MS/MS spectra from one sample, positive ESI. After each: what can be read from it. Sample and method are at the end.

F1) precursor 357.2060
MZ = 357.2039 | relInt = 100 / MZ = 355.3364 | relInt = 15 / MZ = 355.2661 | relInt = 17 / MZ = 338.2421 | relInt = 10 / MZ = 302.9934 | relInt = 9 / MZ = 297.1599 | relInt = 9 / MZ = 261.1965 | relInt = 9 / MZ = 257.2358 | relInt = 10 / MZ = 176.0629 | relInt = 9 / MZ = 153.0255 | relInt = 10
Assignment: Tentative composition C20H30NaO4+. Another ion of the same compound would help confirm this. Eluted at 4.5 min.

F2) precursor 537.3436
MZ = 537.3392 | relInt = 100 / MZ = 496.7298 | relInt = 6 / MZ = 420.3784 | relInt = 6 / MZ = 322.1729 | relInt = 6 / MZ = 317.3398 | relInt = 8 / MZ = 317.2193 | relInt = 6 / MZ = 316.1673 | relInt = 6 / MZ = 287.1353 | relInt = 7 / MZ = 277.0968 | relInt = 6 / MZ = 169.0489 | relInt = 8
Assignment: Tentative composition C28H50NaO8+. Another ion of the same compound would help confirm this. Eluted at 6.2 min.

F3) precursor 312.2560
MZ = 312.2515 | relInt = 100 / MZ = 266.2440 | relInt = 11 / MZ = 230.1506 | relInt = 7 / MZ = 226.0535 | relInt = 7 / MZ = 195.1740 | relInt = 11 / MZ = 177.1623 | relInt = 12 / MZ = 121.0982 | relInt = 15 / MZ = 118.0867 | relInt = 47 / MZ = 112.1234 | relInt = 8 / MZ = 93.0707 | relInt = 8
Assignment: Tentative composition C18H34NO3+. Eluted at 6.4 min.
Peak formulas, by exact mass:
  93.0707: C7H9+
  118.0867: C5H12NO2+
  177.1623: C13H21+
  195.1740: C13H23O+
  312.2515: C18H34NO3+ (precursor)

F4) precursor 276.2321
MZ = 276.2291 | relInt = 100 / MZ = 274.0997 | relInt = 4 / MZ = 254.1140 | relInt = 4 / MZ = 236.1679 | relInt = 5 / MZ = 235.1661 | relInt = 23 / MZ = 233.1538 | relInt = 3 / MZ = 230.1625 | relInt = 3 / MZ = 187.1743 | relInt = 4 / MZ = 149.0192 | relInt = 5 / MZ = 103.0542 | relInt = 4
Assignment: Tentative composition C18H30NO+. This scan alone may not settle the call. Eluted at 6.7 min.

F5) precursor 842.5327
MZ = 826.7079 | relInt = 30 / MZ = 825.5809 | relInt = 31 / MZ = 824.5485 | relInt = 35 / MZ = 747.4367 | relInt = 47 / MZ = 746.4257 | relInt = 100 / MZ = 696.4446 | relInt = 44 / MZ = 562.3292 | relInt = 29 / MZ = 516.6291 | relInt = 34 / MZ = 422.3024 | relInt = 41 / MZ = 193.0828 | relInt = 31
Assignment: Tentative composition C43H73N5NaO10+. This scan alone may not settle the call. Eluted at 6.8 min.
Ranked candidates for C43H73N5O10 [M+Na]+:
  0.23 CCC=C(C)C1OC(=O)C(C)N(C)C(=O)C(C(C)C)NC(=O)CN(C)C(=O)C(CC(C)C)N(C)C(=O)C(C(C)C)NC(=O)C(C(C)C)OC(=O)C(C)=CCC(O)C1C
  0.13 Aurilide C, CCC=C(C)C1OC(=O)C(C)N(C)C(=O)C(C(C)C)N=C(O)CN(C)C(=O)C(C(C)CC)N(C)C(=O)C(C(C)C)N=C(O)C(C(C)C)OC(=O)C(C)=CCC(O)C1C
  0.64 not listed

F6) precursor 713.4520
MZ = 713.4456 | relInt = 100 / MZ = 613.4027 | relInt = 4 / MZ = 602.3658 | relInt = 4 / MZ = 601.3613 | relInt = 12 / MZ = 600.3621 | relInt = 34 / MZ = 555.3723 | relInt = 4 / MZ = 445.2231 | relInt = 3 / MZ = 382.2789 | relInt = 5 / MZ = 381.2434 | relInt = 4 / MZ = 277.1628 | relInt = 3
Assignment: Ion C37H62N4NaO8+, likely [M+Na]+ of C37H62N4O8; structure open. This scan alone may not settle the call. Eluted at 7.2 min.

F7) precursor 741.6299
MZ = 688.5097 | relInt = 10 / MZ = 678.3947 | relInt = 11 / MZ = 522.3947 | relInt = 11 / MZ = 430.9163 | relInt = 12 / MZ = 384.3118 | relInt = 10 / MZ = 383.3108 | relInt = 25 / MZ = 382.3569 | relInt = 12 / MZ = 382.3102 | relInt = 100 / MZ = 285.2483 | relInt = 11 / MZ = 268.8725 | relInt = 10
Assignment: [2M+Na]+ of C24H41NO; a weak lead is C16 0 N-Acyl 2-phenylethylamine, CCCCCCCCCCCCCCCC(=O)NCCc1ccccc1 or something close to it. Another ion of the same compound would help confirm this. Eluted at 9.8 min.

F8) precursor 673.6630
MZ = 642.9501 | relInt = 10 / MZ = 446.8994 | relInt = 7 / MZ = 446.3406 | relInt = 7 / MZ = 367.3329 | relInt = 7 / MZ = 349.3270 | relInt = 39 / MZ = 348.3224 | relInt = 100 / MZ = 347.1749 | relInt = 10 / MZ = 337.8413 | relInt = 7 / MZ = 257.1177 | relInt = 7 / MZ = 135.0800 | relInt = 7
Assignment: Tentative composition C42H86N2NaO2+. Another ion of the same compound would help confirm this. Eluted at 9.9 min.
Peak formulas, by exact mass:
  135.0800: C9H11O+

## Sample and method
Species: Cyanobacteria
Mass spectrometer: maXis
Preparation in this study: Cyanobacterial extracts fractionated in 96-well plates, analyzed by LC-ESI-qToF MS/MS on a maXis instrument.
This injection: method: LC-ESI-qToF MS/MS, maXis
Study: Cyanobacteria
MassIVE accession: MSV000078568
